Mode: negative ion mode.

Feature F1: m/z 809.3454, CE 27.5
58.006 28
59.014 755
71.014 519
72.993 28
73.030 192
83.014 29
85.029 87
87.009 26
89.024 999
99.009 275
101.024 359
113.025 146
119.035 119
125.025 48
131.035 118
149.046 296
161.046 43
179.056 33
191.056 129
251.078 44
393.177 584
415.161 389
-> By mass alone: 149.046 C5H9O5-, 131.035 C5H7O4-, 119.035 C4H7O4-, 113.025 C5H5O3-, 101.024 C4H5O3-, 99.009 C4H3O3-, 89.024 C3H5O3-, 85.029 C4H5O2-, 73.030 C3H5O2-, 71.014 C3H3O2-, 59.014 C2H3O2-. No confident formula. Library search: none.

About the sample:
Species named by the depositors: Crataegus pinnatifida
Mass spectrometer: Q Exactive
Data set: Reference metabolome of Crataegus pinnatifida, several tissues, redundant spectra removed
